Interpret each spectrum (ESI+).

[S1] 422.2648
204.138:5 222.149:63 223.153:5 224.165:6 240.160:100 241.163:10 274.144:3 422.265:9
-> Candidate ion formulas, none certain: C22H36N3O5+ 0.80. The first would be C22H35N3O5 as [M+H]+. If C22H36N3O5+: peaks explained: 240.160 C13H22NO3+, 224.165 C13H22NO2+, 222.149 C13H20NO2+, 204.138 C13H18NO+. RT = 285 s

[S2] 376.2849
101.060:3 104.053:8 105.056:3 106.049:5 109.101:3 113.060:4[C6H9O2+] 115.075:2 120.081:80[C8H10N+] 121.084:3 121.101:2 123.081:5[C8H11O+] 133.032:5 133.086:15 134.060:3 149.060:3 150.059:22 151.062:5 151.097:2 152.054:10 152.071:4 166.086:100[C9H12NO2+] 167.090:4 177.112:3 195.123:21 327.273:3 335.110:2 335.146:4 335.219:4
-> [M+H]+ of C23H37NO3; a weak lead is N-Tetradecanoylphenylalanine, CCCCCCCCCCCCCC(=O)NC(Cc1ccccc1)C(=O)O or something close to it. RT = 484 s.
Structure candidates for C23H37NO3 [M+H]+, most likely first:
0.64 N-Tetradecanoylphenylalanine, CCCCCCCCCCCCCC(=O)NC(Cc1ccccc1)C(=O)O
0.36 other

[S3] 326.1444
109.065:2 111.044:2 113.060:2 123.042:2 123.080:4[C8H11O+] 130.065:2 137.057:2 146.082:7[C6H12NO3+] 158.081:4 169.086:2 170.081:3 185.071:4 213.066:22 214.069:2 254.103:4 267.122:2 272.113:23[C12H18NO6+] 280.145:22 284.126:2 290.124:100[C12H20NO7+] 291.127:8 308.135:12[C12H22NO8+] 326.147:18[C12H24NO9+ (precursor)]
-> Likely formula C12H23NO9 ([M+H]+, ion C12H24NO9+). RT = 314 s

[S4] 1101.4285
102.037:5[C4H8NS+] 112.040:7[C5H6NO2+] 130.032:6[C5H8NOS+] 132.102:5[C6H14NO2+] 146.027:5[C5H8NO2S+] 169.134:5[C9H17N2O+] 197.129:6 198.066:17 201.069:29 215.122:11 215.139:9[C10H19N2O3+] 226.061:43 227.049:8 243.116:17 259.112:10 261.127:11 269.103:5 297.099:12 330.148:7 380.136:12 398.146:5 408.113:4 414.123:5 426.124:100 427.126:10 501.228:8 529.240:6 757.334:5
-> [M+H]+ of C51H64N12O12S2; probably Echinomycin, CSC1SCC2C(=O)N(C)C(C(C)C)C(=O)OCC(NC(=O)c3cnc4ccccc4n3)C(=O)NC(C)C(=O)N(C)C1C(=O)N(C)C(C(C)C)C(=O)OCC(NC(=O)c1cnc3ccccc3n1)C(=O)NC(C)C(=O)N2C or a near isomer. RT = 419 s.
Structure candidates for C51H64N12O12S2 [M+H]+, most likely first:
0.30 Quinomycin G, C=C(NC(=O)c1cnc2ccccc2n1)C(=O)NC(C)C(=O)N(C)C1CSC(SC)C(C(=O)N(C)C(C(=O)O)C(C)C)N(C)C(=O)C(C)NC(=O)C(NC(=O)c2cnc3ccccc3n2)COC(=O)C(C(C)C)N(C)C1=O
0.23 Echinomycin, CSC1SCC2C(=O)N(C)C(C(C)C)C(=O)OCC(NC(=O)c3cnc4ccccc4n3)C(=O)NC(C)C(=O)N(C)C1C(=O)N(C)C(C(C)C)C(=O)OCC(NC(=O)c1cnc3ccccc3n1)C(=O)NC(C)C(=O)N2C
0.08 CC1NC(=O)C(NC(=O)c2cnc3ccccc3n2)COC(=O)C(C(C)C)N(C)C(=O)C2CSCSCC(C(=O)N(C)C(C(C)C)C(=O)OCC(NC(=O)c3cnc4ccccc4n3)C(=O)NC(C)C(=O)N2C)N(C)C1=O
0.05 CSC1SCC2C(=O)N(C)C(C(C)C)C(=O)OCC(c3nc4ccccc4nc3C(N)=O)C(=O)NC(C)C(=O)N(C)C1C(=O)N(C)C(C(C)C)C(=O)OCC(c1nc3ccccc3nc1C(N)=O)C(=O)NC(C)C(=O)N2C
0.03 CCC(C)C1C(=O)OCC(NC(=O)c2cnc3ccccc3n2)C(=O)NC(C)C(=O)N(C)C2CSSCC(C(=O)N1C)N(C)C(=O)C(C)NC(=O)C(NC(=O)c1cnc3ccccc3n1)COC(=O)C(C(C)C)N(C)C2=O
0.31 other

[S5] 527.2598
101.060:5[C5H9O2+] 109.065:3 109.101:6[C8H13+] 111.080:4[C7H11O+] 111.117:8[C8H15+] 113.060:5[C6H9O2+] 121.102:3 123.042:3 123.080:8[C8H11O+] 123.117:6[C9H15+] 131.070:5[C6H11O3+] 137.096:3 137.133:6[C10H17+] 149.072:2 153.900:3 155.011:100[C3H8O5P+] 209.079:2 214.030:2 241.790:3 267.209:3 285.243:93[C17H33O3+] 286.246:10 317.064:6[C9H18O10P+] 355.249:3 365.210:4[C17H34O6P+] 367.065:3 373.259:3 379.186:3
-> Tentatively the lipid LPI 14:0 (C23H45O12P, [M+H-H2O]+). RT = 394 s

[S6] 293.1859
120.045:3 120.081:100[C8H10N+] 121.084:4 123.080:5[C8H11O+] 138.055:6[C7H8NO2+] 139.075:2 157.050:3 166.086:63[C9H12NO2+] 167.090:2 202.123:26[C13H16NO+] 229.927:2 230.118:7[C14H16NO2+] 235.095:2 235.131:4 248.128:75[C14H18NO3+] 249.132:9 276.124:8
-> Likely formula C16H21NO3 ([M+NH4]+, ion C16H25N2O3+). RT = 261 s.
Structure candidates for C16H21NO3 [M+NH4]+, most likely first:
0.37 2-[[(E)-hept-2-enoyl]amino]-3-phenylpropanoic acid, CCCCC=CC(=O)NC(Cc1ccccc1)C(=O)O
0.63 other

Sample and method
Source: Streptomyces sp. BK340
Acquired on: Q Exactive
Method: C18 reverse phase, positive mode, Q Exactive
Strain: Streptomyces sp. BK340
Material: culture supernatant
Medium: R2A
Extract: methanol-water (1:1)
Study: Populus trees 153 microbial isolates
Keywords: Populus tree, Plant-microbiome
MassIVE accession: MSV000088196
